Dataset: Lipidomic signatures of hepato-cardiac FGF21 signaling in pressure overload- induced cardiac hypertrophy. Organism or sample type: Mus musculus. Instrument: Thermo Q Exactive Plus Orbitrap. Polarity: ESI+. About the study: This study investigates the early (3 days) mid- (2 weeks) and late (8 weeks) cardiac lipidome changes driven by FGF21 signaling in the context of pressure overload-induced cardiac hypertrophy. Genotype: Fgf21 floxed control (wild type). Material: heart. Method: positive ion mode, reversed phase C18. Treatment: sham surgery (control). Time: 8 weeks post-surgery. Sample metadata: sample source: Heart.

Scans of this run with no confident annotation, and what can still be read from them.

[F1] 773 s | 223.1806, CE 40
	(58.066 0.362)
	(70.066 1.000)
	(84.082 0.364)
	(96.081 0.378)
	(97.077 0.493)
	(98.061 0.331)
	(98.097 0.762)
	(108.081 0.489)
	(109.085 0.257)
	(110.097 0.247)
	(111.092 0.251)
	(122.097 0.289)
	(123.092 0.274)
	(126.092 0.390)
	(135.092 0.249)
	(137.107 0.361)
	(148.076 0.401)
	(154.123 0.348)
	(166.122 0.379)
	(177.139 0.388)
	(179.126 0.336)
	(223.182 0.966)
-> Best ion formula, uncertain: C13H23N2O+. This ion alone may not settle the call. The spectrum may be mixed.
Peaks: 58.066 C3H8N+ | 70.066 C4H8N+ | 84.082 C5H10N+ | 96.081 C6H10N+ | 97.077 C5H9N2+ | 98.061 C5H8NO+ | 98.097 C6H12N+ | 108.081 C7H10N+ | 110.097 C7H12N+ | 111.092 C6H11N2+ | 123.092 C7H11N2+ | 126.092 C7H12NO+ (C6H11N lost) | 137.107 C8H13N2+ (C5H10O lost) | 154.123 C9H16NO+ (C4H7N lost) | 223.182 C13H23N2O+ precursor

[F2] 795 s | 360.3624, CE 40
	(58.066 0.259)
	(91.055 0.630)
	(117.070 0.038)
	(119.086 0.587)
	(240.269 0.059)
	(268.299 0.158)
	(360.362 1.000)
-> Fragments with one fitting formula: 119.086 C9H11+, 117.070 C9H9+, 91.055 C7H7+. Commonly read as 91.055 (benzyl or tropylium), though other structures fit.

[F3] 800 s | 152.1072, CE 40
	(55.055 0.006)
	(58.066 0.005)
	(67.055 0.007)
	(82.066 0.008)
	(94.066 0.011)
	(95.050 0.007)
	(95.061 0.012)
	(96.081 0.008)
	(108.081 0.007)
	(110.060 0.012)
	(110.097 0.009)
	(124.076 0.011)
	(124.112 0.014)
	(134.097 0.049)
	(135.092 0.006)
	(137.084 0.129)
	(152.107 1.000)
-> Likely formula C9H13NO ([M+H]+, ion C9H14NO+).
Peaks: 55.055 C4H7+ (C5H7NO lost) | 58.066 C3H8N+ (C6H6O lost) | 67.055 C5H7+ (C4H7NO lost) | 82.066 C5H8N+ (C4H6O lost) | 94.066 C6H8N+ (C3H6O lost) | 95.050 C6H7O+ (C3H7N lost) | 96.081 C6H10N+ (C3H4O lost) | 108.081 C7H10N+ (C2H4O lost) | 110.060 C6H8NO+ (C3H6 lost) | 110.097 C7H12N+ (C2H2O lost) | 124.076 C7H10NO+ (C2H4 lost) | 124.112 C8H14N+ (CO lost) | 137.084 C8H11NO+• | 152.107 C9H14NO+ precursor

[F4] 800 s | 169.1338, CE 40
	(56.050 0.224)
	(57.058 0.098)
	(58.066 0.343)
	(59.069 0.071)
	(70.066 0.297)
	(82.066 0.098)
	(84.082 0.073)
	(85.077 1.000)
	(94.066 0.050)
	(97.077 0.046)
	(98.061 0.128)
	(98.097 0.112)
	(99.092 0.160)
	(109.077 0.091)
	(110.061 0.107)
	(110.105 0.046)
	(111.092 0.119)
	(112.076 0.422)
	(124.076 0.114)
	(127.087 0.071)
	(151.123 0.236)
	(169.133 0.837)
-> Losses from the precursor: H2O to 151.123, C2H7N to 124.076, C3H9N to 110.061. Fragments with one fitting formula: 127.087 C6H11N2O+, 124.076 C7H10NO+, 112.076 C6H10NO+, 111.092 C6H11N2+, 110.061 C6H8NO+, 109.077 C6H9N2+, 99.092 C5H11N2+, 98.097 C6H12N+, 98.061 C5H8NO+, 85.077 C4H9N2+, 84.082 C5H10N+, 82.066 C5H8N+, 70.066 C4H8N+. Commonly read as 70.066 (proline immonium), though other structures fit.

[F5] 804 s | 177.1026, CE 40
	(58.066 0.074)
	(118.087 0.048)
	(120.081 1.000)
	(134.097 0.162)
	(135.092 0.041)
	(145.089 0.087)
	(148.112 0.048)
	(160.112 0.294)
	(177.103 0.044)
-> Unknown. The spectrum may be mixed.

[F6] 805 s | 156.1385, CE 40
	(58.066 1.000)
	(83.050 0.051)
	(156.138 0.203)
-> [M+H]+ of C9H17NO, probably Triacetonamine, CC1(C)CC(=O)CC(C)(C)N1. Class: Piperidines.
Structure candidates for C9H17NO [M+H]+, most likely first: 0.85 Triacetonamine, CC1(C)CC(=O)CC(C)(C)N1 | 0.15 none of these
Peaks: 58.066 C3H8N+ (C6H10O lost) | 83.050 C5H7O+ (C4H11N lost) | 156.138 C9H18NO+ precursor

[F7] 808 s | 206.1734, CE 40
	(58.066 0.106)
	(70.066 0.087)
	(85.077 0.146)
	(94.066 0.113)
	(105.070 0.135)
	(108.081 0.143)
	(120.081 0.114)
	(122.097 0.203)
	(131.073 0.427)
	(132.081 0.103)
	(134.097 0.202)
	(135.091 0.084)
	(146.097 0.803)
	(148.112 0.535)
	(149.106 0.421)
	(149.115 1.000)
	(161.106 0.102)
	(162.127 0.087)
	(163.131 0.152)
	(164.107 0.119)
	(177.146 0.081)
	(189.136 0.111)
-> Unassigned. The spectrum may be mixed.

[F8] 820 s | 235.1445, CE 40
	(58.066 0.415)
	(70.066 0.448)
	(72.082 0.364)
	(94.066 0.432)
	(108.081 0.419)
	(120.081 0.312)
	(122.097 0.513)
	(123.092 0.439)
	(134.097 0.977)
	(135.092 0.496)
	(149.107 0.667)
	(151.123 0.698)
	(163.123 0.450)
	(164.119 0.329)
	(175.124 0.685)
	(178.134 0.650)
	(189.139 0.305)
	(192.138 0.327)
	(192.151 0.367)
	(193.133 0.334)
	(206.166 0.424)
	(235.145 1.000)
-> Best ion formula, uncertain: C13H19N2O2+. This ion alone may not settle the call. The spectrum may be mixed.
Peaks: 58.066 C3H8N+ | 70.066 C4H8N+ | 72.082 C4H10N+ | 94.066 C6H8N+ | 108.081 C7H10N+ | 123.092 C7H11N2+ | 149.107 C9H13N2+ (C4H6O2 lost) | 151.123 C9H15N2+ (C4H4O2 lost) | 175.124 C11H15N2+ (C2H4O2 lost) | 189.139 C12H17N2+ (CH2O2 lost) | 235.145 C13H19N2O2+ precursor

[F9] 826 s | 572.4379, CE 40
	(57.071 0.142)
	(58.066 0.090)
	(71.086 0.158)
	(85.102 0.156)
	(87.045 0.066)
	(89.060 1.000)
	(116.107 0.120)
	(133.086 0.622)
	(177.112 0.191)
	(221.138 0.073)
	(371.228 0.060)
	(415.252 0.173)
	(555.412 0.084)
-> Tentatively CCCCCCCCCCOCCOCCOCCOCCOCCOCCOCCOCCOCCO or a related isomer (C28H58O10, [M+NH4]+). Class: Organooxygen compounds.
Structure candidates for C28H58O10 [M+NH4]+, most likely first: 0.52 CCCCCCCCCCOCCOCCOCCOCCOCCOCCOCCOCCOCCO | 0.04 CC(C)CCCCCCCOCCOCCOCCOCCOCCOCCOCCOCCOCCO | 0.44 none of these
Peaks: 57.071 C4H9+ | 71.086 C5H11+ | 85.102 C6H13+ | 87.045 C4H7O2+ | 89.060 C4H9O2+ | 133.086 C6H13O3+ | 177.112 C8H17O4+ | 555.412 C28H59O10+ (NH3 lost)

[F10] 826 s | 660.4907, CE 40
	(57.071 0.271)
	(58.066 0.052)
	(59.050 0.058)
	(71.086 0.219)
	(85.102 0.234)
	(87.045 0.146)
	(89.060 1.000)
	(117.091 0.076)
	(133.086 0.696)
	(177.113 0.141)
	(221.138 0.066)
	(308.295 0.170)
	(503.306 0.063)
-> Tentatively CCCCCCCCCCOCCOCCOCCOCCOCCOCCOCCOCCOCCOCCOCCO or a related isomer (C32H66O12, [M+NH4]+). Class: Organooxygen compounds.
Structure candidates for C32H66O12 [M+NH4]+, most likely first: 0.60 CCCCCCCCCCOCCOCCOCCOCCOCCOCCOCCOCCOCCOCCOCCO | 0.40 none of these
Peaks: 57.071 C4H9+ | 59.050 C3H7O+ | 71.086 C5H11+ | 85.102 C6H13+ | 87.045 C4H7O2+ | 89.060 C4H9O2+ | 117.091 C6H13O2+ | 133.086 C6H13O3+ | 177.113 C8H17O4+

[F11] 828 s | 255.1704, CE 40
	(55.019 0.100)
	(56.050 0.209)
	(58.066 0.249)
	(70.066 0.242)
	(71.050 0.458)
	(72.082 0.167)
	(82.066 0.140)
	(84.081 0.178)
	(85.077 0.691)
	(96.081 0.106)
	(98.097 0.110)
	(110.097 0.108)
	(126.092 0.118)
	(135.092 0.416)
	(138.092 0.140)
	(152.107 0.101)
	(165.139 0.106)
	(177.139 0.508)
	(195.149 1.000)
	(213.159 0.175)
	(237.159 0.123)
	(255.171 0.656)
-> Losses from the precursor: C2H4O2 to 195.149. Fragments with one fitting formula: 138.092 C8H12NO+, 126.092 C7H12NO+, 110.097 C7H12N+, 98.097 C6H12N+, 96.081 C6H10N+, 85.077 C4H9N2+, 84.081 C5H10N+, 82.066 C5H8N+, 72.082 C4H10N+, 71.050 C4H7O+, 70.066 C4H8N+. Commonly read as 84.081 (lysine or pipecolate immonium), 70.066 (proline immonium), though other structures fit. The spectrum may be mixed.

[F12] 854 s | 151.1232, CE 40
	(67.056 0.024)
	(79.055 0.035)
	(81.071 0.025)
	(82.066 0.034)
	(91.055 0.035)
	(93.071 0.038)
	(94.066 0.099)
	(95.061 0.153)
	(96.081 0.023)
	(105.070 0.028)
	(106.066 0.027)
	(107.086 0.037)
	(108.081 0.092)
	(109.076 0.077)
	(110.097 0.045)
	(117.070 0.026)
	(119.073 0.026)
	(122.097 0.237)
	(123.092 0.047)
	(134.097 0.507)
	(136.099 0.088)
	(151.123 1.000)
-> Likely formula C9H14N2 ([M+H]+, ion C9H15N2+).
Peaks: 79.055 C6H7+ (C3H8N2 lost) | 81.071 C6H9+ (C3H6N2 lost) | 82.066 C5H8N+ (C4H7N lost) | 91.055 C7H7+ (C2H8N2 lost) | 93.071 C7H9+ (C2H6N2 lost) | 94.066 C6H8N+ (C3H7N lost) | 95.061 C5H7N2+ (C4H8 lost) | 96.081 C6H10N+ (C3H5N lost) | 105.070 C8H9+ (CH6N2 lost) | 106.066 C7H8N+ (C2H7N lost) | 107.086 C8H11+ (CH4N2 lost) | 108.081 C7H10N+ (C2H5N lost) | 109.076 C6H9N2+ (C3H6 lost) | 110.097 C7H12N+ (C2H3N lost) | 123.092 C7H11N2+ (C2H4 lost) | 151.123 C9H15N2+ precursor

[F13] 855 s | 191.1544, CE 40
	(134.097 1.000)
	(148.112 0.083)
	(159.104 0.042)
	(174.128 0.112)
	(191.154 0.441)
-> Best ion formula, uncertain: C12H19N2+. This ion alone may not settle the call.
Peaks: 148.112 C10H14N+ (C2H5N lost) | 174.128 C12H16N+ (NH3 lost) | 191.154 C12H19N2+ precursor

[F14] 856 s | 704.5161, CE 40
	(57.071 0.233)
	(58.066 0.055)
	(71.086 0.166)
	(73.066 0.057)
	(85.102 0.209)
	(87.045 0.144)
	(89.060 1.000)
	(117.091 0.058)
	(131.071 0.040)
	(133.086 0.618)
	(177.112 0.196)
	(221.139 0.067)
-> Tentatively CCCCCCCCCCOCCOCCOCCOCCOCCOCCOCCOCCOCCOCCOCCOCCO or a related isomer (C34H70O13, [M+NH4]+). Class: Organooxygen compounds.
Structure candidates for C34H70O13 [M+NH4]+, most likely first: 0.35 CCCCCCCCCCOCCOCCOCCOCCOCCOCCOCCOCCOCCOCCOCCOCCO | 0.65 none of these
Peaks: 57.071 C4H9+ | 71.086 C5H11+ | 73.066 C4H9O+ | 85.102 C6H13+ | 87.045 C4H7O2+ | 89.060 C4H9O2+ | 117.091 C6H13O2+ | 131.071 C6H11O3+ | 133.086 C6H13O3+ | 177.112 C8H17O4+ | 221.139 C10H21O5+

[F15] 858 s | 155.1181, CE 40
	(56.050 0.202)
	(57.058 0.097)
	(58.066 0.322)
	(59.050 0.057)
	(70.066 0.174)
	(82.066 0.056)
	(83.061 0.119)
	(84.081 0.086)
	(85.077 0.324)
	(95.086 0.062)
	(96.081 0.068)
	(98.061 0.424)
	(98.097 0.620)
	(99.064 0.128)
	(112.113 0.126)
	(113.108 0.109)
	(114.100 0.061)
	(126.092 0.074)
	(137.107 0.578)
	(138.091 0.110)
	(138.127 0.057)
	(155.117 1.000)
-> Likely formula C8H14N2O ([M+H]+, ion C8H15N2O+).
Peaks: 56.050 C3H6N+ (C5H9NO lost) | 58.066 C3H8N+ (C5H7NO lost) | 59.050 C3H7O+ (C5H8N2 lost) | 70.066 C4H8N+ (C4H7NO lost) | 82.066 C5H8N+ (C3H7NO lost) | 83.061 C4H7N2+ (C4H8O lost) | 84.081 C5H10N+ (C3H5NO lost) | 85.077 C4H9N2+ (C4H6O lost) | 95.086 C7H11+ (CH4N2O lost) | 96.081 C6H10N+ (C2H5NO lost) | 98.061 C5H8NO+ (C3H7N lost) | 98.097 C6H12N+ (C2H3NO lost) | 112.113 C7H14N+ (HNCO lost) | 113.108 C6H13N2+ (C2H2O lost) | 126.092 C7H12NO+ (CH3N lost) | 137.107 C8H13N2+ (H2O lost) | 155.117 C8H15N2O+ precursor

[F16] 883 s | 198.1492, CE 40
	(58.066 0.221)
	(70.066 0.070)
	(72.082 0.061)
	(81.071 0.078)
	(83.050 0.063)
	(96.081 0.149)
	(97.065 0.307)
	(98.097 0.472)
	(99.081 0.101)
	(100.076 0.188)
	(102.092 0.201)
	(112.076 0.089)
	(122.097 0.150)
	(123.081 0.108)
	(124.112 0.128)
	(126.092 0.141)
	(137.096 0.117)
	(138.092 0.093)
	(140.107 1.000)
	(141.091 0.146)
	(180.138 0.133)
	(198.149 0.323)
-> Likely formula C11H19NO2 ([M+H]+, ion C11H20NO2+).
Peaks: 58.066 C3H8N+ | 70.066 C4H8N+ | 72.082 C4H10N+ | 81.071 C6H9+ | 83.050 C5H7O+ | 96.081 C6H10N+ | 97.065 C6H9O+ | 98.097 C6H12N+ | 99.081 C6H11O+ (C5H9NO lost) | 100.076 C5H10NO+ (C6H10O lost) | 102.092 C5H12NO+ (C6H8O lost) | 112.076 C6H10NO+ (C5H10O lost) | 123.081 C8H11O+ (C3H9NO lost) | 124.112 C8H14N+ (C3H6O2 lost) | 126.092 C7H12NO+ (C4H8O lost) | 137.096 C9H13O+ (C2H7NO lost) | 138.092 C8H12NO+ (C3H8O lost) | 140.107 C8H14NO+ (C3H6O lost) | 141.091 C8H13O2+ (C3H7N lost) | 180.138 C11H18NO+ (H2O lost) | 198.149 C11H20NO2+ precursor

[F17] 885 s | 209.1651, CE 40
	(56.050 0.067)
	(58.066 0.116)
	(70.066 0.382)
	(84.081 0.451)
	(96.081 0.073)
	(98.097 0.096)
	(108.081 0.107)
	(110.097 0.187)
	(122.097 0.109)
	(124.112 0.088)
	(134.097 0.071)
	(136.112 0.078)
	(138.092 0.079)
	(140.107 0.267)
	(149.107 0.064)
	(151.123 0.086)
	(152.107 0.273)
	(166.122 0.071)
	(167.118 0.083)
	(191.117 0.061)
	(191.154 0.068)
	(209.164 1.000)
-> Fragments with one fitting formula: 124.112 C8H14N+, 110.097 C7H12N+, 108.081 C7H10N+, 98.097 C6H12N+, 96.081 C6H10N+, 84.081 C5H10N+, 70.066 C4H8N+. Commonly read as 84.081 (lysine or pipecolate immonium), 70.066 (proline immonium), though other structures fit.

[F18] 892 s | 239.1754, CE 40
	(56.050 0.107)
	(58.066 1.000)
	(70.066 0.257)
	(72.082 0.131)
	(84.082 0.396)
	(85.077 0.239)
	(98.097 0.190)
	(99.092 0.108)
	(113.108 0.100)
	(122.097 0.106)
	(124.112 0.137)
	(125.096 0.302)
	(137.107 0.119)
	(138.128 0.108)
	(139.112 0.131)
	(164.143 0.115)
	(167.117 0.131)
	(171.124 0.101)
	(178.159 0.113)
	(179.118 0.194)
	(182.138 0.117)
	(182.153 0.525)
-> Best ion formula, uncertain: C13H23N2O2+. This ion alone may not settle the call. The spectrum may be mixed.
Peaks: 56.050 C3H6N+ | 58.066 C3H8N+ | 70.066 C4H8N+ | 72.082 C4H10N+ | 84.082 C5H10N+ | 85.077 C4H9N2+ | 98.097 C6H12N+ | 99.092 C5H11N2+ | 113.108 C6H13N2+ | 124.112 C8H14N+ | 125.096 C8H13O+ | 137.107 C8H13N2+ | 138.128 C9H16N+ | 139.112 C9H15O+ | 164.143 C11H18N+ (C2H5NO2 lost)

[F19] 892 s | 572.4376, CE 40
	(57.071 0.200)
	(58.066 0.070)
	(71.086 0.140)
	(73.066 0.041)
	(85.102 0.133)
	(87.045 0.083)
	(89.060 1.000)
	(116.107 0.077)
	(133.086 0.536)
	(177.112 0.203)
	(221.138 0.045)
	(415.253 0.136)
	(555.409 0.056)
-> Tentatively CCCCCCCCCCOCCOCCOCCOCCOCCOCCOCCOCCOCCO or a related isomer (C28H58O10, [M+NH4]+). Class: Organooxygen compounds.
Structure candidates for C28H58O10 [M+NH4]+, most likely first: 0.52 CCCCCCCCCCOCCOCCOCCOCCOCCOCCOCCOCCOCCO | 0.04 CC(C)CCCCCCCOCCOCCOCCOCCOCCOCCOCCOCCOCCO | 0.44 none of these
Peaks: 57.071 C4H9+ | 71.086 C5H11+ | 73.066 C4H9O+ | 85.102 C6H13+ | 87.045 C4H7O2+ | 89.060 C4H9O2+ | 133.086 C6H13O3+ | 177.112 C8H17O4+

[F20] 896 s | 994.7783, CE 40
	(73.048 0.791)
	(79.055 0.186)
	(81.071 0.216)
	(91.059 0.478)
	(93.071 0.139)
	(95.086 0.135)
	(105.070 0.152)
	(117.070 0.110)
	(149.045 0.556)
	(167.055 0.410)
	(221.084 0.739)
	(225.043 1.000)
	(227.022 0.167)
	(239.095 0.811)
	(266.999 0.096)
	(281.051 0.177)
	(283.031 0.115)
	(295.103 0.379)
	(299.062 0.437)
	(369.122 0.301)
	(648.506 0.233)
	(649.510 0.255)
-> Fragments with one fitting formula: 117.070 C9H9+, 105.070 C8H9+, 95.086 C7H11+, 93.071 C7H9+, 81.071 C6H9+, 79.055 C6H7+.

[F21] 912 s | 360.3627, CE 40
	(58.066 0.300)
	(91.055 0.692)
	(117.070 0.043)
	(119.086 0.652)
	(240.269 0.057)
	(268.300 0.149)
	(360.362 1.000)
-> Fragments with one fitting formula: 119.086 C9H11+, 117.070 C9H9+, 91.055 C7H7+. Commonly read as 91.055 (benzyl or tropylium), though other structures fit.

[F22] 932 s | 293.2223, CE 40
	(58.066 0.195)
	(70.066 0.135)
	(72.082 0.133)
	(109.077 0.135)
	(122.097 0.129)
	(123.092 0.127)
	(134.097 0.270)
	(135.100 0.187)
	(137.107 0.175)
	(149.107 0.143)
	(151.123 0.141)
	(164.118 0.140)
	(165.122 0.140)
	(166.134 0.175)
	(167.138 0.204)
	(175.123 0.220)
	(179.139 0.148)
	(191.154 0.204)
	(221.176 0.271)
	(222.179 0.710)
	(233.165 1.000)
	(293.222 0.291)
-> Fragments with one fitting formula: 123.092 C7H11N2+, 109.077 C6H9N2+, 72.082 C4H10N+, 70.066 C4H8N+. The spectrum may be mixed.
